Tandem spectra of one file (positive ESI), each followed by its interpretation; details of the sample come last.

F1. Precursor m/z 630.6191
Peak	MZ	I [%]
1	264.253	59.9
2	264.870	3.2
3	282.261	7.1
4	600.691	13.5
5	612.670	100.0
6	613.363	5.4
Ion formula C42H80NO2+; adduct and structure open. A better scan would help confirm this. Some main peaks are unassigned, so the spectrum may be mixed. Retention 61.2 min.

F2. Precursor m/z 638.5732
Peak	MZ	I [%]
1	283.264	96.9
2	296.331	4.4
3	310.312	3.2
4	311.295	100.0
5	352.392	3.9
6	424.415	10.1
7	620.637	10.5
Tentative composition C39H76NO5+. A better scan would help confirm this. Retention 61.3 min.
Assigned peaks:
  283.264 C18H35O2+
  296.331 C20H42N+
  311.295 C20H39O2+
  424.415 C27H54NO2+

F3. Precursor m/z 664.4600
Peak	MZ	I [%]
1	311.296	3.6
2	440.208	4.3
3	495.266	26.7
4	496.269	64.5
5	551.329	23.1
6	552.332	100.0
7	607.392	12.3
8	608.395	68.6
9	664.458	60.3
Tentative composition C42H64O4P+. What was isolated is the M+1 isotope of that ion. Retention 61.4 min.

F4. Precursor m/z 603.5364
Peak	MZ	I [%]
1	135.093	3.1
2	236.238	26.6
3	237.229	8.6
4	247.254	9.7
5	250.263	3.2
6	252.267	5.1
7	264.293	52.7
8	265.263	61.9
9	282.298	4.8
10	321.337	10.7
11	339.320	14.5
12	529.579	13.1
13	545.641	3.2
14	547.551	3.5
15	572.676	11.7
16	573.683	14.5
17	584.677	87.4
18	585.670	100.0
Tentative composition C39H71O4+. A better scan would help confirm this. Some main peaks are unassigned, so the spectrum may be mixed. Retention 61.5 min.

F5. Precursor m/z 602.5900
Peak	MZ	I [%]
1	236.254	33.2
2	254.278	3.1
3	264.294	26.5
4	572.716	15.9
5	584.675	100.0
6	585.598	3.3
Ion formula C40H76NO2+; adduct and structure open. A better scan would help confirm this. Some main peaks are unassigned, so the spectrum may be mixed. Retention 61.6 min.

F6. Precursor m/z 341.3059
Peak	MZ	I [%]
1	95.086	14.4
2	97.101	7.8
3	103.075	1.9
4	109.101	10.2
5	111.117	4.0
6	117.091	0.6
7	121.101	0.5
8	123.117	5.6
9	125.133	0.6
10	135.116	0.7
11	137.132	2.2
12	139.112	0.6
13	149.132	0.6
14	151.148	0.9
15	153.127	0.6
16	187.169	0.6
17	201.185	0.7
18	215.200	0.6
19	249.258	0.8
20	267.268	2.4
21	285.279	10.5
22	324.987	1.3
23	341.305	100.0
Likely the lipid MG 18:0 (C21H42O4, [M+H-H2O]+). Retention 61.7 min.
Assigned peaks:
  95.086 C7H11+
  97.101 C7H13+
  103.075 C5H11O2+
  109.101 C8H13+
  111.117 C8H15+
  117.091 C6H13O2+
  123.117 C9H15+
  125.133 C9H17+
  135.116 C10H15+
  137.132 C10H17+
  139.112 C9H15O+
  151.148 C11H19+
  201.185 C12H25O2+
  215.200 C13H27O2+
  249.258 C18H33+ (loss of C3H8O3)
  267.268 C18H35O+ (loss of C3H6O2)
  285.279 C18H37O2+ (loss of C3H4O)
  341.305 C21H41O3+ precursor

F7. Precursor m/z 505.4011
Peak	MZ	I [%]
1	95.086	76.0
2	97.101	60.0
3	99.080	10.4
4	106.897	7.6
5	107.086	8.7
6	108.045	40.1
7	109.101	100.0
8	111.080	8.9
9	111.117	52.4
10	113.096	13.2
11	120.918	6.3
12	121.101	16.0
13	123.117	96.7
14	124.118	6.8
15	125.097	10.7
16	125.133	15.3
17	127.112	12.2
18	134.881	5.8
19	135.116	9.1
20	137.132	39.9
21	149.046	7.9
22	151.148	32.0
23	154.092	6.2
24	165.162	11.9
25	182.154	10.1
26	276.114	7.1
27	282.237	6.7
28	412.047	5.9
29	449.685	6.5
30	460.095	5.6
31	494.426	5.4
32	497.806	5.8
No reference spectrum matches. Candidate ion formulas, none certain: C30H53N2O4+ 0.64. Top candidate: [M+H]+ of C30H52N2O4. Under C30H53N2O4+: main product ions: 182.154 C11H20NO+, 151.148 C11H19+, 137.132 C10H17+, 135.116 C10H15+, 127.112 C8H15O+, 125.133 C9H17+, 125.097 C8H13O+, 123.117 C9H15+, 121.101 C9H13+, 113.096 C7H13O+, 111.117 C8H15+, 111.080 C7H11O+, 109.101 C8H13+, 108.045 C6H6NO+, 107.086 C8H11+, 99.080 C6H11O+, 97.101 C7H13+, 95.086 C7H11+. Retention 61.7 min.

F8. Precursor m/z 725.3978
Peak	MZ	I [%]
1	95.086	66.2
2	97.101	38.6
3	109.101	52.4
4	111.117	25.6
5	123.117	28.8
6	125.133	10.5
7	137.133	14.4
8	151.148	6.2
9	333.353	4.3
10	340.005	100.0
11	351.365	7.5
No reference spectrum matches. Formula: undetermined. Fragments with one fitting formula: 151.148 C11H19+, 137.133 C10H17+, 125.133 C9H17+, 123.117 C9H15+, 111.117 C8H15+, 109.101 C8H13+, 97.101 C7H13+, 95.086 C7H11+. Retention 61.7 min.

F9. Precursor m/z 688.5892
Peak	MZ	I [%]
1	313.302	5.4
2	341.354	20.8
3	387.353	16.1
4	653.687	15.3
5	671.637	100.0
Ion formula C43H78NO5+; adduct and structure open. A better scan would help confirm this. Some main peaks are unassigned, so the spectrum may be mixed. Retention 61.7 min.

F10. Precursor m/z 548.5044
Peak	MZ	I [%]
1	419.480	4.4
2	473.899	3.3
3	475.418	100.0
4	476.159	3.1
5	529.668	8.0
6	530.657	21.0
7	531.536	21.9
Tentative composition C35H66NO3+. A better scan would help confirm this. Retention 61.8 min.
Assigned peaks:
  475.418 C31H55O3+ (loss of C4H11N)

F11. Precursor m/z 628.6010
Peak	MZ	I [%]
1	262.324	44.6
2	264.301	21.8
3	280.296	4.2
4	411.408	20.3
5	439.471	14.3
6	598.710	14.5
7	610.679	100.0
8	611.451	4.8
Ion formula C42H78NO2+; adduct and structure open. A better scan would help confirm this. Some main peaks are unassigned, so the spectrum may be mixed. Retention 61.9 min.

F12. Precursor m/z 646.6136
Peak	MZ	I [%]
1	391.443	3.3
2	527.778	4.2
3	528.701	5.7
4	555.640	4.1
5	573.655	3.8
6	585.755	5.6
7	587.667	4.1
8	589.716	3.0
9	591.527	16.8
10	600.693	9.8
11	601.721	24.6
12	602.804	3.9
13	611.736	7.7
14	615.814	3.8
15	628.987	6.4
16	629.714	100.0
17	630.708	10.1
Tentative composition C42H80NO3+. A better scan would help confirm this. Some main peaks are unassigned, so the spectrum may be mixed. Retention 62.0 min.

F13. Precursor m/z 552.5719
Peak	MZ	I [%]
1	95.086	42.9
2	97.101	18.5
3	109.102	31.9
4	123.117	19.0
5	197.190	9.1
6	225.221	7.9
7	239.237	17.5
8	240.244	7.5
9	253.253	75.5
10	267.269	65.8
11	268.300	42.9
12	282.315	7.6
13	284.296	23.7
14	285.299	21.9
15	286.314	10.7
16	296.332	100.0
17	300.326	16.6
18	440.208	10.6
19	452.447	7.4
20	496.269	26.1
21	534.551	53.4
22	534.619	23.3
Likely formula C36H73NO2 ([M+H]+, ion C36H74NO2+). Retention 62.0 min.
Candidates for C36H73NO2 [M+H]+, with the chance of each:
  N-(1-hydroxyoctadecan-2-yl)octadecanamide, CCCCCCCCCCCCCCCCCC(=O)NC(CO)CCCCCCCCCCCCCCCC 0.06
  N-hydroxy-N-octadecyloctadecanamide, CCCCCCCCCCCCCCCCCCN(O)C(=O)CCCCCCCCCCCCCCCCC 0.05
  not listed 0.89
Assigned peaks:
  95.086 C7H11+
  97.101 C7H13+
  109.102 C8H13+
  123.117 C9H15+
  197.190 C13H25O+
  225.221 C15H29O+
  239.237 C16H31O+
  253.253 C17H33O+
  267.269 C18H35O+
  268.300 C18H38N+
  282.315 C19H40N+
  284.296 C18H38NO+
  296.332 C20H42N+
  300.326 C19H42NO+
  452.447 C29H58NO2+

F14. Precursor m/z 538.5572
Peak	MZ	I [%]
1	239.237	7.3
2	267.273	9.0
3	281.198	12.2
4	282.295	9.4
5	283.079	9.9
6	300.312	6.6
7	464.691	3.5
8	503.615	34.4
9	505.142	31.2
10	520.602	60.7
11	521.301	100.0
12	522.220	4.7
Tentative composition C35H72NO2+. A better scan would help confirm this. Some main peaks are unassigned, so the spectrum may be mixed. Retention 62.1 min.

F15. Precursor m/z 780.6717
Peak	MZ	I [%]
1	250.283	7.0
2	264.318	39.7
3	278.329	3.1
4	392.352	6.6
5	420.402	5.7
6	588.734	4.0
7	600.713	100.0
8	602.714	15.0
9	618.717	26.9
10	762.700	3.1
Ion formula C47H90NO7+; adduct and structure open. A better scan would help confirm this. Some main peaks are unassigned, so the spectrum may be mixed. Retention 62.3 min.

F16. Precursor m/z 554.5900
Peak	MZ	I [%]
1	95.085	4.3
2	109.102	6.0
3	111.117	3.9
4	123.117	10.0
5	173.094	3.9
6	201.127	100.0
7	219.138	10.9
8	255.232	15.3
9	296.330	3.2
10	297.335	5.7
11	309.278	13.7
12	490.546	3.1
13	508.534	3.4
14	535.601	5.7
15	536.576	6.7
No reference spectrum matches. Candidate ion formulas, none certain: C36H76NO2+ 0.87. Top candidate: [M+H]+ of C36H75NO2. Under C36H76NO2+: fragments: 536.576 C36H74NO+, 255.232 C16H31O2+, 123.117 C9H15+, 109.102 C8H13+, 95.085 C7H11+. Retention 62.6 min.

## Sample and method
Source: Homo sapiens
Acquired on: LTQ Orbitrap Velos
Time: 24 h
Material: primary lung fibroblasts
Method: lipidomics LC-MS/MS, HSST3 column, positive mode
Treatment: icMERS-CoV infection
Study: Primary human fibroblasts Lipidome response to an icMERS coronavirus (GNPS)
